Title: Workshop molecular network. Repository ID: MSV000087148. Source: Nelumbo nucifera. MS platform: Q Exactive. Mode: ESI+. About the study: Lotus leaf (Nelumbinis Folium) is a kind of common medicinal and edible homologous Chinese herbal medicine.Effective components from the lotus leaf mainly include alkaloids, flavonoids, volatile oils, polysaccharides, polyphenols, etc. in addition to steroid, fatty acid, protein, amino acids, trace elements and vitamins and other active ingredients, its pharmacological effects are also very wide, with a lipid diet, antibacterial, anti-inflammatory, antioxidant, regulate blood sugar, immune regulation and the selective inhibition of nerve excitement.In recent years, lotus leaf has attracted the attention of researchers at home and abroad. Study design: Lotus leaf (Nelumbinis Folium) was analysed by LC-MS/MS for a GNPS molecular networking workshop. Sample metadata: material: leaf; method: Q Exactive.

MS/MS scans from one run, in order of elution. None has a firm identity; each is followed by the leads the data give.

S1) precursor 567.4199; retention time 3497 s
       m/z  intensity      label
  121.1012        100   C9H13+
  119.0856         94   C9H11+
   95.0858         85   C7H11+
  219.1740         83 C15H23O+
  133.1010         83  C10H13+
  109.1014         82   C8H13+
  107.0857         79   C8H11+
  145.1010         79  C11H13+
   81.0703         72    C6H9+
  135.1167         62  C10H15+
   93.0702         61    C7H9+
  159.1165         52  C12H15+
  105.0701         51    C8H9+
  157.1010         50  C12H13+
Interpretation: C40H55O2+; most likely C40H54O2 as [M+H]+. No structure assigned.

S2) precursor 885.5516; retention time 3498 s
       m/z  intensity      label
  547.2332        100 C33H31N4O4+
  607.2538         53 C35H35N4O6+
  548.2366         38
  606.2462         20 C35H34N4O6+•
  608.2580         19
  579.2601         14 C34H35N4O5+
   69.0705          7    C5H9+
  609.2681          7
  549.2462          7
  545.2175          6 C33H29N4O4+
  591.2606          6 C35H35N4O5+
  546.2224          5
   83.0860          5   C6H11+
  531.2388          5 C33H31N4O3+
Interpretation: Best ion formula, uncertain: C55H73N4O6+.
Structure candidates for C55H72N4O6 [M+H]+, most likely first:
- Pheophytin-b, C=Cc1c(C)c2cc3nc(c4c5[nH]c(cc6nc(cc1[nH]2)C(C=O)=C6CC)c(C)c5C(=O)C4C(=O)OC)C(CCC(=O)OCC=C(C)CCCC(C)CCCC(C)CCCC(C)C)C3C: 0.33
- something else: 0.67

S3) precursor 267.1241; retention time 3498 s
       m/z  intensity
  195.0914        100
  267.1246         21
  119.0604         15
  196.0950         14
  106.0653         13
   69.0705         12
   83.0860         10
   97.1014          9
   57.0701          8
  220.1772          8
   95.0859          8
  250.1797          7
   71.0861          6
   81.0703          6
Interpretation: Candidate ion formulas, none certain: C15H15N4O+, score 0.56. The first would be C15H14N4O as [M+H]+. Under C15H15N4O+: main product ions: 195.0914 C13H11N2+, 119.0604 C7H7N2+, 106.0653 C7H8N+, 95.0859 C7H11+, 81.0703 C6H9+, 69.0705 C5H9+, 57.0701 C4H9+. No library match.

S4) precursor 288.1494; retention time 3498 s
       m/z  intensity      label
  288.1488        100 C19H18N3+ (precursor)
  195.0914         76 C13H11N2+ loss of C6H7N
  119.9937         30
  196.0948         11
   95.0858          7 C7H11+ loss of C12H7N3
   94.0655          7 C6H8N+ loss of C13H10N2
   81.0703          5    C6H9+
  109.1013          5
   85.0652          5
  121.1013          5 C9H13+ loss of C10H5N3
  107.0858          4 C8H11+ loss of C11H7N3
   88.0219          4
  133.1013          4 C10H13+ loss of C9H5N3
  286.3055          4
Interpretation: [M+H]+ of C19H17N3; a weak lead is Triphenylguanidine, c1ccc(N=C(Nc2ccccc2)Nc2ccccc2)cc1 or something close to it. Class: Benzene and substituted derivatives.
Structure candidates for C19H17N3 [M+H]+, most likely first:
- Triphenylguanidine, c1ccc(N=C(Nc2ccccc2)Nc2ccccc2)cc1: 0.45
- C.I. Basic Red 9, N=C1C=CC(=C(c2ccc(N)cc2)c2ccc(N)cc2)C=C1: 0.03
- something else: 0.52

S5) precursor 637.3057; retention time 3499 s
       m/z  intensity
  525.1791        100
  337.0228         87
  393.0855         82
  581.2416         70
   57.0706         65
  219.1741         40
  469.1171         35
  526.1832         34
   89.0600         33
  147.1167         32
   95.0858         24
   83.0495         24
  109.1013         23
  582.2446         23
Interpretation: Small ions: 147.1167 C11H15+, 109.1013 C8H13+, 95.0858 C7H11+, 89.0600 C4H9O2+, 83.0495 C5H7O+. Formula: undetermined. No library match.

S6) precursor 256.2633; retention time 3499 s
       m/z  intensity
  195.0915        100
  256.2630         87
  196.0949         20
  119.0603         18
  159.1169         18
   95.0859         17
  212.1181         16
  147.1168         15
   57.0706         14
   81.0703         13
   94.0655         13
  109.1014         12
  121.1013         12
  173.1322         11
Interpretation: Composition C16H34NO+; not identified further.

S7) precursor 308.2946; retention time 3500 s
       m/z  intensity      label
   72.0449        100  C3H6NO+
  308.2942         40 C20H38NO+ (precursor)
  128.1069         26 C7H14NO+ loss of C13H24
   69.0704         24    C5H9+
  114.0915         23 C6H12NO+ loss of C14H26
   95.0859         21   C7H11+
   83.0860         21   C6H11+
  142.1225         20 C8H16NO+ loss of C12H22
   81.0703         20    C6H9+
  109.1013         17 C8H13+ loss of C12H25NO
   97.1014         15   C7H13+
  156.1381         14 C9H18NO+ loss of C11H20
   55.0549         11    C4H7+
   57.0706         11    C4H9+
Interpretation: Tentatively the lipid FA 18:2 amide of dimethylamine (C20H37NO, [M+H]+).

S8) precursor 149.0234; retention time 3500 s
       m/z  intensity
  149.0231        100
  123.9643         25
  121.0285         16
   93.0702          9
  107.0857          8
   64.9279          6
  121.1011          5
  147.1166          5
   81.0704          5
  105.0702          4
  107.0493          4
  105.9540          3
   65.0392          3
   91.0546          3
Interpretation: Best ion formula, uncertain: C8H5O3+.

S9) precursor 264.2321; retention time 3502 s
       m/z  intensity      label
  219.1740        100 C15H23O+ loss of C2H7N
  220.1774         18
  119.0604         10
  195.0915          9
   95.0858          7 C7H11+ loss of C10H19NO
   81.0704          7 C6H9+ loss of C11H21NO
  146.0711          6
  225.0422          6
   69.0698          5 C5H9+ loss of C12H21NO
  264.2317          5 C17H30NO+ (precursor)
   83.0860          4 C6H11+ loss of C11H19NO
  109.1013          4 C8H13+ loss of C9H17NO
  121.1012          4 C9H13+ loss of C8H17NO
   97.1014          4
Interpretation: Best ion formula, uncertain: C17H30NO+.

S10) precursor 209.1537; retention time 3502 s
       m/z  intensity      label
   84.9601        100
   95.0858         64 C7H11+ loss of C6H10O2
   81.0703         60 C6H9+ loss of C7H12O2
  117.9595         44
  173.1322         37 C13H17+ loss of 2 H2O
  107.0857         33 C8H11+ loss of C5H10O2
  125.9862         32
  209.1536         29 C13H21O2+ (precursor)
   67.0548         26 C5H7+ loss of C8H14O2
   93.0702         21 C7H9+ loss of C6H12O2
  109.1013         20 C8H13+ loss of C5H8O2
  191.1428         19 C13H19O+ loss of H2O
  167.9939         17
   83.0859         16 C6H11+ loss of C7H10O2
Interpretation: Composition C13H21O2+; not identified further.

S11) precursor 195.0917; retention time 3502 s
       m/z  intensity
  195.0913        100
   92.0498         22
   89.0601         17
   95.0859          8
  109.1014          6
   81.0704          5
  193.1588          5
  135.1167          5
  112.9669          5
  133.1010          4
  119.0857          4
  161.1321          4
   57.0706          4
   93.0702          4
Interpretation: Best ion formula, uncertain: C13H11N2+. Possibly formed in the source.

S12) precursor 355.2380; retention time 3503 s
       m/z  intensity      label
  219.1740        100 C15H23O+ loss of C7H8N2O
   95.0859         19   C7H11+
  220.1776         16
   81.0704         16    C6H9+
  109.1014         14   C8H13+
   91.0580         13
   73.0474         12
   57.0706         11    C4H9+
   69.0705         10    C5H9+
   62.0607         10  C2H8NO+
  253.1584         10 C18H21O+ loss of C4H10N2O
  285.0090         10
   83.0861          9   C6H11+
  107.0858          7   C8H11+
Interpretation: C22H31N2O2+; most likely C22H30N2O2 as [M+H]+. No structure assigned. A better scan would help confirm this.
Structure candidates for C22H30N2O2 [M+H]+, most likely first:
- 1-[(3,5-ditert-butyl-4-hydroxyphenyl)methyl]-3-phenylurea, CC(C)(C)c1cc(CNC(=O)Nc2ccccc2)cc(C(C)(C)C)c1O: 0.26
- something else: 0.74

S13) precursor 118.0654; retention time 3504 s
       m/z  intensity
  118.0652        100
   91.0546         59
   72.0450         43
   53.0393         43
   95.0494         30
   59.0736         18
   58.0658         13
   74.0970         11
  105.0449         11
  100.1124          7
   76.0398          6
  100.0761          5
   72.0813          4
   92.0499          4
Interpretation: Composition C8H8N+; not identified further.

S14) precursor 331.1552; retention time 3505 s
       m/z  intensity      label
  212.1178        100 C13H14N3+ loss of C7H5NO
   91.0546         48    C7H7+
   94.0655         43   C6H8N+
  119.0604         36  C7H7N2+
   98.9845         26
  238.0972         19 C14H12N3O+ loss of C6H7N
  213.1212         16
  195.0914         14 C13H11N2+ loss of C7H8N2O
  137.0708         10 C7H9N2O+ loss of C13H10N2
   95.0858         10   C7H11+
  111.0442         10
   81.0704          9    C6H9+
   57.0706          7    C4H9+
  331.1554          7 C20H19N4O+ (precursor)
Interpretation: Best ion formula, uncertain: C20H19N4O+.
Structure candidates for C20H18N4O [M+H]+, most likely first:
- 1-(N,N'-diphenylcarbamimidoyl)-3-phenylurea, O=C(NC(=Nc1ccccc1)Nc1ccccc1)Nc1ccccc1: 0.33
- something else: 0.67

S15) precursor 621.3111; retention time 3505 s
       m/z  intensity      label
  565.2474        100 C29H43O7P2+ loss of C4H8
  621.3100         66 C33H51O7P2+ (precursor)
  219.1742         60 C15H23O+
  279.1142         43 C15H20O3P+
  241.0621         42 C11H14O4P+
   57.0706         41    C4H9+
  223.0516         38 C11H12O3P+
   95.0859         37   C7H11+
  335.1761         36 C12H33O6P2+
   81.0704         35    C6H9+
  566.2501         29
  109.1014         27   C8H13+
   83.0859         21   C6H11+
  297.1249         21 C15H22O4P+
Interpretation: Best ion formula, uncertain: C33H51O7P2+. The call may need more than this one scan.

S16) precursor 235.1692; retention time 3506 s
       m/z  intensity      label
  235.1688        100 C15H23O2+ (precursor)
  179.1065         23 C11H15O2+ loss of C4H8
   57.0706         16 C4H9+ loss of C11H14O2
  180.1098          4
  109.1015          2 C8H13+ loss of C7H10O2
   95.0859          2 C7H11+ loss of C8H12O2
  213.0119          1
   81.0704          1 C6H9+ loss of C9H14O2
  123.0443          1 C7H7O2+ loss of C8H16
  233.1531          1
  104.0707          1
  217.1580          1
  107.0855          1
   93.0701          1
Interpretation: [M+H]+ of C15H22O2; a weak lead is 3,5-Ditert-butyl-4-hydroxybenzaldehyde, CC(C)(C)c1cc(C=O)cc(C(C)(C)C)c1O or something close to it.
Structure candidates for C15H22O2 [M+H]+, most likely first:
- 3,5-Ditert-butyl-4-hydroxybenzaldehyde, CC(C)(C)c1cc(C=O)cc(C(C)(C)C)c1O: 0.43
- 3,5-Di-tert-butylsalicylaldehyde, CC(C)(C)c1cc(C=O)c(O)c(C(C)(C)C)c1: 0.06
- something else: 0.51

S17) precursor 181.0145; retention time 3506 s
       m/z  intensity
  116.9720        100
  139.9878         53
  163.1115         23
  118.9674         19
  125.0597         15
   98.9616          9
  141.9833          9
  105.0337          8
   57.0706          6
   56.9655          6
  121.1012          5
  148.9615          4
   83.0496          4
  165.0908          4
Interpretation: Likely inorganic or metal-containing ion.

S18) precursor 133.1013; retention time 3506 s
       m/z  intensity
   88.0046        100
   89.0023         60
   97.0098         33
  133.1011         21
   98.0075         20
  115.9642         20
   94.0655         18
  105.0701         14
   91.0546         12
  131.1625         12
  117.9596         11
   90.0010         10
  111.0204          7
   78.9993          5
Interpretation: Composition C10H13+; not identified further. Possibly formed in the source. Some main peaks are unassigned, so the spectrum may be mixed.

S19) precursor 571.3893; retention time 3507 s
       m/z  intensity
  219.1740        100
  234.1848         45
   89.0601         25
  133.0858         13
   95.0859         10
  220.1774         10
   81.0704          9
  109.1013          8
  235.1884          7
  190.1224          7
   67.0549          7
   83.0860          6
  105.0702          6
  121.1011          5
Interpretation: Small ions: 133.0858 C6H13O3+, 121.1011 C9H13+, 109.1013 C8H13+, 105.0702 C8H9+, 95.0859 C7H11+, 89.0601 C4H9O2+, 83.0860 C6H11+, 81.0704 C6H9+. Formula: undetermined. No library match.

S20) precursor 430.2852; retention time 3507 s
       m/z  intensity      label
  219.1740        100 C15H23O+
  212.1179         67 C13H14N3+
  220.1774         16
  213.1213          9
  430.2847          5 C28H36N3O+ (precursor)
Interpretation: Best ion formula, uncertain: C28H36N3O+.
Structure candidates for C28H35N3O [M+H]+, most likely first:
- CC(C)(C)c1cc(CNC(=Nc2ccccc2)Nc2ccccc2)cc(C(C)(C)C)c1O (in silico): 0.13
- something else: 0.87

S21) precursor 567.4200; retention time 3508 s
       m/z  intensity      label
  219.1740        100 C15H23O+
  109.1014         88   C8H13+
  121.1012         86   C9H13+
  119.0856         83   C9H11+
  133.1010         80  C10H13+
   95.0859         80   C7H11+
  145.1010         69  C11H13+
  107.0857         69   C8H11+
  135.1167         67  C10H15+
   81.0704         67    C6H9+
   93.0702         61    C7H9+
  105.0701         48    C8H9+
  159.1167         48  C12H15+
  175.1478         46  C13H19+
Interpretation: C40H55O2+; most likely C40H54O2 as [M+H]+. No structure assigned.

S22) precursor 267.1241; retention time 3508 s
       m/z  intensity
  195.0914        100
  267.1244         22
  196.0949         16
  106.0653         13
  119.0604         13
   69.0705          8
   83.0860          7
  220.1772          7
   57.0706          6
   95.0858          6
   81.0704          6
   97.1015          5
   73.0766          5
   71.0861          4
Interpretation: Candidate ion formulas, none certain: C15H15N4O+, score 0.63. The first would be C15H14N4O as [M+H]+. Under C15H15N4O+: peaks explained: 195.0914 C13H11N2+, 119.0604 C7H7N2+, 106.0653 C7H8N+, 95.0858 C7H11+, 81.0704 C6H9+, 73.0766 C3H9N2+, 69.0705 C5H9+, 57.0706 C4H9+. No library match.

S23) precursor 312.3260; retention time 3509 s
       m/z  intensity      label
  312.3255        100 C20H42NO+ (precursor)
   57.0706         15    C4H9+
   71.0861         12   C5H11+
   95.0858         11   C7H11+
   85.1016          9   C6H13+
  310.3099          8
   81.0703          8    C6H9+
   72.0450          8  C3H6NO+
   83.0860          8   C6H11+
   69.0705          7    C5H9+
  109.1014          6   C8H13+
   97.1015          5   C7H13+
  219.1739          4
   57.0342          4   C3H5O+
Interpretation: C20H42NO+; most likely C20H41NO as [M+H]+. No structure assigned.

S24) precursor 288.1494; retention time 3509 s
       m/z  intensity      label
  288.1488        100 C19H18N3+ (precursor)
  195.0915         68 C13H11N2+ loss of C6H7N
  119.9937         30
  196.0950         11
   94.0655          7 C6H8N+ loss of C13H10N2
   95.0858          5 C7H11+ loss of C12H7N3
   88.0219          5
  269.2258          4
   85.0652          4
  286.3031          4
  109.1013          4
  219.1741          4
   81.0704          4    C6H9+
  107.0856          4 C8H11+ loss of C11H7N3
Interpretation: [M+H]+ of C19H17N3; a weak lead is Triphenylguanidine, c1ccc(N=C(Nc2ccccc2)Nc2ccccc2)cc1 or something close to it. Class: Benzene and substituted derivatives.
Structure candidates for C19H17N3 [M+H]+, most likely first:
- Triphenylguanidine, c1ccc(N=C(Nc2ccccc2)Nc2ccccc2)cc1: 0.45
- C.I. Basic Red 9, N=C1C=CC(=C(c2ccc(N)cc2)c2ccc(N)cc2)C=C1: 0.03
- something else: 0.52

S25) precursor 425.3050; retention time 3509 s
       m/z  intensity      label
   95.0859        100   C7H11+
   81.0704         85    C6H9+
  109.1014         75   C8H13+
  167.0700         48 C9H11O3+
   57.0706         45    C4H9+
   67.0548         43    C5H7+
  123.1168         39   C9H15+
   69.0705         38    C5H9+
  121.1013         35   C9H13+
  149.1323         33  C11H17+
   83.0860         31   C6H11+
   71.0861         31   C5H11+
   89.0601         31
  135.1167         28  C10H15+
Interpretation: C28H41O3+; most likely C28H40O3 as [M+H]+. No structure assigned.
Structure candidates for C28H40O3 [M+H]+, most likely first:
- COC1=CC(=O)C(C)=C(CC=C(C)CCC=C(C)CCC=C(C)CCC=C(C)C)C1=O: 0.45
- COC1=CC(=O)C(CC=C(C)CCC=C(C)CCC=C(C)CCC=C(C)C)=C(C)C1=O (in silico): 0.03
- something else: 0.52

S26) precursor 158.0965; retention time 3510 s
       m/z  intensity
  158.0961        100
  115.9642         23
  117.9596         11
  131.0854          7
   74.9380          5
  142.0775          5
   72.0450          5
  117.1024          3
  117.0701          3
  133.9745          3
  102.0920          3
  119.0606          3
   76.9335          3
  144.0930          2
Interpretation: Best ion formula, uncertain: C11H12N+. The call may need more than this one scan.

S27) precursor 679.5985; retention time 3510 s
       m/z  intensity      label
  115.0867        100 C5H11N2O+
   70.0657         34   C4H8N+
  219.1739         25 C15H23O+
  309.2780         19
  184.0730         12 C9H12O4+•
   95.0858          9   C7H11+
   81.0704          8    C6H9+
  116.0706          7 C5H10NO2+
  379.3320          7 C23H43N2O2+
  109.1013          6   C8H13+
   89.0601          6
   69.0705          6    C5H9+
  380.3138          6
  397.3419          6 C23H45N2O3+
Interpretation: [M+H]+ of C41H78N2O5; a weak lead is CCCCCCCCC=CCCCCCCCC(=O)OC(CCCCCCCCC)CCCCCCCC(=O)NC(CCCN)C(=O)O or something close to it.

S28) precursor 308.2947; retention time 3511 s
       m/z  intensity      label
   72.0450        100  C3H6NO+
  308.2941         43 C20H38NO+ (precursor)
   69.0704         26    C5H9+
   95.0858         24   C7H11+
  114.0915         24 C6H12NO+ loss of C14H26
   83.0860         23   C6H11+
  128.1069         23 C7H14NO+ loss of C13H24
   81.0703         20    C6H9+
  142.1224         18 C8H16NO+ loss of C12H22
  109.1014         18 C8H13+ loss of C12H25NO
  156.1382         15 C9H18NO+ loss of C11H20
   97.1015         15   C7H13+
   55.0550         13    C4H7+
   57.0706         12    C4H9+
Interpretation: Tentatively the lipid FA 18:2 amide of dimethylamine (C20H37NO, [M+H]+).

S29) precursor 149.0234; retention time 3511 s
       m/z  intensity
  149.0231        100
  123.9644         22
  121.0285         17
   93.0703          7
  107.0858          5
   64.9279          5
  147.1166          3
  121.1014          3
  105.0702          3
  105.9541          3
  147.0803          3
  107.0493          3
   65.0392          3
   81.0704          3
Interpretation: Best ion formula, uncertain: C8H5O3+. Possibly formed in the source.
